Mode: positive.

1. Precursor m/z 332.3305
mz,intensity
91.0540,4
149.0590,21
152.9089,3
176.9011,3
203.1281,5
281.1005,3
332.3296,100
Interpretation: Ion formula probably C23H42N+.

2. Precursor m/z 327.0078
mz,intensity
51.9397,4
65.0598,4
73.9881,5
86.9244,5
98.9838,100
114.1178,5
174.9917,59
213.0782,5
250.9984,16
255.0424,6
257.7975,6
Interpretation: Ion formula probably C9H19Cl3O4P+. Confidence 0.80.
Possible structures for C9H18Cl3O4P [M+H]+ (probability): Tris(2-chloropropyl) phosphate, CC(Cl)COP(=O)(OCC(C)Cl)OCC(C)Cl, p=0.38 | Tris(1-chloro-2-propyl)phosphate, CC(CCl)OP(=O)(OC(C)CCl)OC(C)CCl, p=0.17 | bis(1-chloropropan-2-yl) 2-chloropropyl phosphate, CC(Cl)COP(=O)(OC(C)CCl)OC(C)CCl, p=0.06 | 1-chloropropan-2-yl bis(2-chloropropyl) phosphate, CC(Cl)COP(=O)(OCC(C)Cl)OC(C)CCl, p=0.04 | Tris(3-chloropropyl) phosphate, O=P(OCCCCl)(OCCCCl)OCCCCl, p=0.04 | other, p=0.31

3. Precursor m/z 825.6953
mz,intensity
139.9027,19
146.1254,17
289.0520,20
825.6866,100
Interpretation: The ion is C51H94NaO6+. This ion alone may not settle the call.

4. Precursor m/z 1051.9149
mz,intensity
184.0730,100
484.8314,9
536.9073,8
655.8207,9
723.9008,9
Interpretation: Ion formula probably C63H124N2O7P+.
Peaks: 184.0730 C5H15NO4P+

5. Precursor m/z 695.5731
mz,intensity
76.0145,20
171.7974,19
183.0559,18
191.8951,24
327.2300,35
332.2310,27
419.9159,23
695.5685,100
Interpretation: Ion formula probably C47H76NaO2+. This ion alone may not settle the call.

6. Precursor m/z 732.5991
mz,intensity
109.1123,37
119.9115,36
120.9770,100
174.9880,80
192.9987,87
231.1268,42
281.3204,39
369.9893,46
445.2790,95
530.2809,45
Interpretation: Ion formula probably C42H86NO4S2+. Confidence 0.55.
Possible structures for C42H82O4S2 [M+NH4]+ (probability): CCCCCCCCCCCCCCCCCCOC(=O)CCSSCCC(=O)OCCCCCCCCCCCCCCCCCC, p=0.44 | other, p=0.56
Peaks: 281.3204 C20H41+ | 192.9987 C6H9O3S2+ | 174.9880 C6H7O2S2+ | 120.9770 C3H5OS2+

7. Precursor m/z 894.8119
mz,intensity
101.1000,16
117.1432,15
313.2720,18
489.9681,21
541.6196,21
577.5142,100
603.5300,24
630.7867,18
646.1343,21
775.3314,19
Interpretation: Ion formula probably C55H108NO7+.

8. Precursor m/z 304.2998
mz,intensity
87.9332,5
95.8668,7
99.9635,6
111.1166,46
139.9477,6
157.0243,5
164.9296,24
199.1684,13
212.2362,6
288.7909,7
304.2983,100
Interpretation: Ion formula probably C21H38N+. A better scan would help confirm this.

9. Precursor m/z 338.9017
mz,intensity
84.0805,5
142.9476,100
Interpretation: Likely salt cluster ion: C4H8O8PNa2K2+. Confidence 0.78.

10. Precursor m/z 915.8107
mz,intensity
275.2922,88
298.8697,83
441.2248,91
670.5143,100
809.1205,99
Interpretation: The ion is C57H107N2O6+. This ion alone may not settle the call. Some main peaks are unassigned, so the spectrum may be mixed.

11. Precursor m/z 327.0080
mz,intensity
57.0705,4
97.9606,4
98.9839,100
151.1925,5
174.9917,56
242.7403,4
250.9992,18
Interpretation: Ion formula probably C9H19Cl3O4P+. Confidence 0.80.
Possible structures for C9H18Cl3O4P [M+H]+ (probability): Tris(2-chloropropyl) phosphate, CC(Cl)COP(=O)(OCC(C)Cl)OCC(C)Cl, p=0.39 | Tris(1-chloro-2-propyl)phosphate, CC(CCl)OP(=O)(OC(C)CCl)OC(C)CCl, p=0.17 | bis(1-chloropropan-2-yl) 2-chloropropyl phosphate, CC(Cl)COP(=O)(OC(C)CCl)OC(C)CCl, p=0.06 | 1-chloropropan-2-yl bis(2-chloropropyl) phosphate, CC(Cl)COP(=O)(OCC(C)Cl)OC(C)CCl, p=0.04 | Tris(3-chloropropyl) phosphate, O=P(OCCCCl)(OCCCCl)OCCCCl, p=0.04 | other, p=0.30
Peaks: 57.0705 C4H9+

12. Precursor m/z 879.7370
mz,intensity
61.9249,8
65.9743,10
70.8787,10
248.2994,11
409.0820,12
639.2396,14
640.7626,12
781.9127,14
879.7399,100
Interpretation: Ion formula probably C55H100NaO6+. This ion alone may not settle the call.

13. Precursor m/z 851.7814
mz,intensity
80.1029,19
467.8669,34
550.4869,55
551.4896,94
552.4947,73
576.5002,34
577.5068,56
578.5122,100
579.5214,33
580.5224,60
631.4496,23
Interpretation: Ion formula probably C52H103N2O6+. This ion alone may not settle the call. Confidence 0.87.
Peaks: 578.5122 C36H68NO4+ | 577.5068 C36H67NO4+• | 552.4947 C34H66NO4+

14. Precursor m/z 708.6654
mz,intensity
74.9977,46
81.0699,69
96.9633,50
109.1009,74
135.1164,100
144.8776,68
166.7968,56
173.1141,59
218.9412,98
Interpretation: Probably CE 21:2, C48H82O2, as [M+NH4]+. Some main peaks are unassigned, so the spectrum may be mixed.

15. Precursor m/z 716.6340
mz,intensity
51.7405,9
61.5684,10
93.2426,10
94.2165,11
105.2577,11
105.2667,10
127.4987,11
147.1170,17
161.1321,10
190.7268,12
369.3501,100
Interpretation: Tentatively the lipid CE 22:5 (C49H78O2, [M+NH4]+). Confidence 0.70.
Peaks: 369.3501 C27H45+ | 161.1321 C12H17+ | 147.1170 C11H15+

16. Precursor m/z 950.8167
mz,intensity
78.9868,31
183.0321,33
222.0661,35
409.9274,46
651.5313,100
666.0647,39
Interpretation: Ion C61H108NO6+, likely [M+NH4]+ of C61H104O6; structure open.

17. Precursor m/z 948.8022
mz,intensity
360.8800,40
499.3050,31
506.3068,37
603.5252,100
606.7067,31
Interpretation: Ion formula probably C61H106NO6+.

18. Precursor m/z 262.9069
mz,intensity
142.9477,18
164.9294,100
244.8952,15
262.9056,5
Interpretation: Reads as inorganic or metal-containing ion. Confidence 0.80.

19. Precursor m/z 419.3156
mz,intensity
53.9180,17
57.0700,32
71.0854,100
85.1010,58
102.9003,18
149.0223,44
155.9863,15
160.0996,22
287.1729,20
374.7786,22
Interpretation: Ion C26H43O4+, likely [M+H]+ of C26H42O4; structure open. Confidence 0.94.
Possible structures for C26H42O4 [M+H]+ (probability): Diisononyl phthalate, CC(C)CCCCCCOC(=O)c1ccccc1C(=O)OCCCCCCC(C)C, p=0.30 | Bis(3,5,5-trimethylhexyl) phthalate, CC(CCOC(=O)c1ccccc1C(=O)OCCC(C)CC(C)(C)C)CC(C)(C)C, p=0.08 | Maxacalcitol, C=C1C(=CC=C2CCCC3(C)C2CCC3C(C)OCCC(C)(C)O)CC(O)CC1O, p=0.06 | bis(2,4-dimethylheptyl) benzene-1,2-dicarboxylate, CCCC(C)CC(C)COC(=O)c1ccccc1C(=O)OCC(C)CC(C)CCC, p=0.04 | CC(C)CCCCCCCOC(=O)c1ccccc1C(=O)OCCCCCC(C)C, p=0.03 | other, p=0.49
Peaks: 149.0223 C8H5O3+ | 85.1010 C6H13+ | 71.0854 C5H11+ | 57.0700 C4H9+

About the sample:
Source: Homo sapiens
Instrument: Thermo Q Exactive Orbitrap
Strain: CWR22res
Genotype: THEM6 overexpression
Material: prostate cancer cells
Extract: butanol-methanol 1:1
Run details: chromatography: Reversed phase; Acquity CSH C18 (100 x 2.1mm, 1.7um); condition: CWR22res_T6_OE
Project: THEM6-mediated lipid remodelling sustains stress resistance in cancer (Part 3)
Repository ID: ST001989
